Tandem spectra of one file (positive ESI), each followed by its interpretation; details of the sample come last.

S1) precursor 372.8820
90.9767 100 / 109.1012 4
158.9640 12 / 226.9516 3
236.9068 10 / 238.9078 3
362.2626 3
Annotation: Reads as inorganic or metal-containing ion. RT 365 s.

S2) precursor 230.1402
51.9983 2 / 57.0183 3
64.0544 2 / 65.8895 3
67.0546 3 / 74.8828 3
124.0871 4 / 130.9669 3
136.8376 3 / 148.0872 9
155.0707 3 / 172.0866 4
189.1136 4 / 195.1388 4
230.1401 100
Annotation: Best ion formula, uncertain: C12H16N5+. A better scan would help confirm this. RT 367 s.

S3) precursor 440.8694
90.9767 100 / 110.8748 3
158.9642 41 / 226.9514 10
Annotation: Reads as inorganic or metal-containing ion. RT 368 s.

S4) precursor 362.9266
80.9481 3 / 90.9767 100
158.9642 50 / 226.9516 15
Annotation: Probably not a sample metabolite as such: salt cluster ion, C5H5O10Na6+. RT 369 s.

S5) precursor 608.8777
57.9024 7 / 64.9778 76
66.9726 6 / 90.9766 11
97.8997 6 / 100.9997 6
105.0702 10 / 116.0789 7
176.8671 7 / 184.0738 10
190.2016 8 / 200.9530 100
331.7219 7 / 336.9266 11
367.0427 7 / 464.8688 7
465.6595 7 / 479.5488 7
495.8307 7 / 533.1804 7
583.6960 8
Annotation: Reads as inorganic or metal-containing ion. RT 370 s.

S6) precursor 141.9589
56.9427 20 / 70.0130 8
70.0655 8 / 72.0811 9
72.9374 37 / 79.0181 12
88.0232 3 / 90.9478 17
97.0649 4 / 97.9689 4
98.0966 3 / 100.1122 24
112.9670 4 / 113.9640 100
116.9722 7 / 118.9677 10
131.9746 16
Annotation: Reads as inorganic or metal-containing ion. RT 370 s.

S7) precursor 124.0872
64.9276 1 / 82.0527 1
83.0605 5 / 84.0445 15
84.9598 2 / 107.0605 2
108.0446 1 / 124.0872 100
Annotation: Best ion formula, uncertain: C6H10N3+. RT 372 s.

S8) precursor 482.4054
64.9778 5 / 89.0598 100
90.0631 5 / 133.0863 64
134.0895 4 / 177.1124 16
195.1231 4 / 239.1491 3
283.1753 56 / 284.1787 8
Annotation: C25H56NO7+; most likely C25H52O7 as [M+NH4]+. No structure assigned. Likely class: Organooxygen compounds. RT 374 s.
Ranked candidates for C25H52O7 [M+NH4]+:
CCCCCCCCCCCCCOCCOCCOCCOCCOCCOCCO (27%)
CCCCCCCCCCCC(C)OCCOCCOCCOCCOCCOCCO (in silico) (8%)
not listed (65%)
Peaks:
m/z 283.1753 C12H27O7+ loss of C13H29N

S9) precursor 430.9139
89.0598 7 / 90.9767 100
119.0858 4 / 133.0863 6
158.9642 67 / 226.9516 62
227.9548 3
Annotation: Probably not a sample metabolite as such: salt cluster ion, C6H6O12Na7+. RT 375 s.

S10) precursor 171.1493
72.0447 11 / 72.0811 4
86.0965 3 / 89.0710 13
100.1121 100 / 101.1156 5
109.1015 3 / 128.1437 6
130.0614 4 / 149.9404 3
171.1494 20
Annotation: C9H19N2O+; most likely C9H18N2O as [M+H]+. No structure assigned. RT 377 s.
Ranked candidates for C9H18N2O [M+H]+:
2-amino-N-cyclohexylpropanamide, CC(N)C(=O)NC1CCCCC1 (21%)
not listed (79%)
Peaks:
m/z 171.1494 C9H19N2O+ precursor
m/z 128.1437 C8H18N+ loss of HNCO
m/z 100.1121 C6H14N+ loss of C3H5NO
m/z 89.0710 C3H9N2O+ loss of C6H10
m/z 72.0811 C4H10N+ loss of C5H9NO
m/z 72.0447 C3H6NO+ loss of C6H13N

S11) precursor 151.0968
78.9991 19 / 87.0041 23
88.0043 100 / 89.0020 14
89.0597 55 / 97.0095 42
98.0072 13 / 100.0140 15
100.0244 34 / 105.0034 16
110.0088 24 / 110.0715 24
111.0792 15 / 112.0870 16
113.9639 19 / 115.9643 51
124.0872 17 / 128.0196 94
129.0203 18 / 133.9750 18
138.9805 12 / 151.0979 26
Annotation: C6H15O4+; most likely C6H14O4 as [M+H]+. No structure assigned. Some main peaks are unassigned, so the spectrum may be mixed. RT 377 s.

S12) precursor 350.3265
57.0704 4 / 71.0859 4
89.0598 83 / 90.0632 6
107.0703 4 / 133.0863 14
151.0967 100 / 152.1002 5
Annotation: Tentatively 2-[2-(2-tridecoxyethoxy)ethoxy]ethanol, CCCCCCCCCCCCCOCCOCCOCCO or a related isomer (C19H40O4, [M+NH4]+). RT 378 s.
Ranked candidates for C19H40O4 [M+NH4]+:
2-[2-(2-tridecoxyethoxy)ethoxy]ethanol, CCCCCCCCCCCCCOCCOCCOCCO (50%)
2-[2-(2-tridecan-2-yloxyethoxy)ethoxy]ethanol, CCCCCCCCCCCC(C)OCCOCCOCCO (9%)
not listed (41%)
Peaks:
m/z 151.0967 C6H15O4+ loss of C13H29N
m/z 71.0859 C5H11+
m/z 57.0704 C4H9+

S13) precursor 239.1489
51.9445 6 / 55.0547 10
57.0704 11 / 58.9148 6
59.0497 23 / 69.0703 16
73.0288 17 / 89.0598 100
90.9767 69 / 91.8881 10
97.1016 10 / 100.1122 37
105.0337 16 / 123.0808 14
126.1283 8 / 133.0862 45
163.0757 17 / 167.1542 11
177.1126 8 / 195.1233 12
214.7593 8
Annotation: [M+H]+ of C10H22O6, probably pentaethylene glycol, OCCOCCOCCOCCOCCO. Likely class: Organooxygen compounds. RT 379 s.
Ranked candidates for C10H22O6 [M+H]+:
pentaethylene glycol, OCCOCCOCCOCCOCCO (83%)
not listed (17%)
Peaks:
m/z 195.1233 C8H19O5+ loss of C2H4O
m/z 177.1126 C8H17O4+ from *CCOCCOCCOCCO
m/z 133.0862 C6H13O3+ from *CCOCCOCCO
m/z 123.0808 C8H11O+ loss of C2H12O5
m/z 105.0337 C7H5O+ loss of C3H18O5
m/z 97.1016 C7H13+ loss of C3H10O6
m/z 89.0598 C4H9O2+ from *CCOCCO
m/z 73.0288 C3H5O2+ loss of C7H18O4
m/z 69.0703 C5H9+ loss of C5H14O6
m/z 59.0497 C3H7O+ loss of C7H16O5
m/z 57.0704 C4H9+ loss of C6H14O6
m/z 55.0547 C4H7+ loss of C6H16O6

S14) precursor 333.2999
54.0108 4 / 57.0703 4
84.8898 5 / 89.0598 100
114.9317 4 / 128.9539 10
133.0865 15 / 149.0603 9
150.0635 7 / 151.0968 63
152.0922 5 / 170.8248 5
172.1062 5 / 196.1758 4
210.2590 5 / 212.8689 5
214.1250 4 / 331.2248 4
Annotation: Tentatively 2-[2-(2-tridecoxyethoxy)ethoxy]ethanol, CCCCCCCCCCCCCOCCOCCOCCO or a related isomer (C19H40O4, [M+H]+). Likely class: Organooxygen compounds. RT 380 s.
Ranked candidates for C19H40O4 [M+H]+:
2-[2-(2-tridecoxyethoxy)ethoxy]ethanol, CCCCCCCCCCCCCOCCOCCOCCO (68%)
not listed (32%)
Peaks:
m/z 151.0968 C6H15O4+ loss of C13H26

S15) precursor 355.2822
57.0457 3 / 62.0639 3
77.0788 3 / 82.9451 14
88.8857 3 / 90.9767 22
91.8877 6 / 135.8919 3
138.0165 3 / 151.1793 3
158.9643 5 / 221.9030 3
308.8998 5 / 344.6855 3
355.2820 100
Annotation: The ion is C19H40NaO4+. Another ion of the same compound would help confirm this. RT 380 s.

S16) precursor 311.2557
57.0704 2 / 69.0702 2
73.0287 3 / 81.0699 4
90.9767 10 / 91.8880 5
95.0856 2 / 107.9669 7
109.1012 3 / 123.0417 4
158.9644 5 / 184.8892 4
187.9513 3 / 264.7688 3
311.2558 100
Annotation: The ion is C17H36NaO3+. Another ion of the same compound would help confirm this. RT 381 s.

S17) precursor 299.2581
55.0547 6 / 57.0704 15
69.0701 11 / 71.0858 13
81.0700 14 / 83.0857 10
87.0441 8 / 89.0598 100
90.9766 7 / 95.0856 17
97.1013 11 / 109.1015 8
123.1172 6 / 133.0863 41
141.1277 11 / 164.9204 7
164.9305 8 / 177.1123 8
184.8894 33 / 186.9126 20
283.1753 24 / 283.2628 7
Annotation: C18H35O3+; most likely C18H34O3 as [M+H]+. No structure assigned. RT 381 s.
Peaks:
m/z 141.1277 C9H17O+ loss of C9H18O2
m/z 123.1172 C9H15+ loss of C9H20O3
m/z 109.1015 C8H13+ loss of C10H22O3
m/z 97.1013 C7H13+
m/z 95.0856 C7H11+
m/z 87.0441 C4H7O2+
m/z 83.0857 C6H11+
m/z 81.0700 C6H9+
m/z 71.0858 C5H11+
m/z 69.0701 C5H9+
m/z 57.0704 C4H9+
m/z 55.0547 C4H7+

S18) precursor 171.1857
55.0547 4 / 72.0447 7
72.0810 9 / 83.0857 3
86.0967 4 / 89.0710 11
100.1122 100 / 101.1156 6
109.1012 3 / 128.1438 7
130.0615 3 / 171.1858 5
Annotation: C10H23N2+; most likely C10H22N2 as [M+H]+. No structure assigned. RT 382 s.
Peaks:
m/z 171.1858 C10H23N2+ precursor
m/z 128.1438 C8H18N+ loss of C2H5N
m/z 100.1122 C6H14N+ loss of C4H9N
m/z 72.0810 C4H10N+ loss of C6H13N

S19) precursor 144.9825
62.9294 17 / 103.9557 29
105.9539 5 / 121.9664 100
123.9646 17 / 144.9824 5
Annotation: Reads as inorganic or metal-containing ion. RT 383 s.

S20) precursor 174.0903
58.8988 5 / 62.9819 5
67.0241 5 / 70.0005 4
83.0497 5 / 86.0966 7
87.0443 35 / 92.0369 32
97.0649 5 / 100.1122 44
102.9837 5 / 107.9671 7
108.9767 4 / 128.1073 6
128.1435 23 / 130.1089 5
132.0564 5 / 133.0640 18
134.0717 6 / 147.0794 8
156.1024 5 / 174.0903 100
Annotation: Mass differences fit HCN to 147.0794. Fragments with one fitting formula: 134.0717 C7H8N3+, 100.1122 C6H14N+, 97.0649 C6H9O+, 86.0966 C5H12N+, 83.0497 C5H7O+. Commonly read as 86.0966 (leucine or isoleucine immonium), though other structures fit. RT 384 s.

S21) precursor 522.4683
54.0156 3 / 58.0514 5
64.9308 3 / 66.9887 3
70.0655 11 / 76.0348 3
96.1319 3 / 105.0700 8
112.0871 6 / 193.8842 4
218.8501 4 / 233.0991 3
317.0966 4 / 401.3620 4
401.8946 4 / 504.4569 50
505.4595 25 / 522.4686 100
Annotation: Fragments with one fitting formula: 112.0871 C5H10N3+, 105.0700 C8H9+, 70.0655 C4H8N+. Commonly read as 70.0655 (proline immonium), though other structures fit. RT 385 s.

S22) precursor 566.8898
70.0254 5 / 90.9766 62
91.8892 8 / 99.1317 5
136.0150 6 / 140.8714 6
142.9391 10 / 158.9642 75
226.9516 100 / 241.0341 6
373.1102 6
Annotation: Reads as inorganic or metal-containing ion. RT 385 s.

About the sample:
Acquired on: Q Exactive
Study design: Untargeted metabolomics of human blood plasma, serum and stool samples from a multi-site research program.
Run type: blank
Dataset: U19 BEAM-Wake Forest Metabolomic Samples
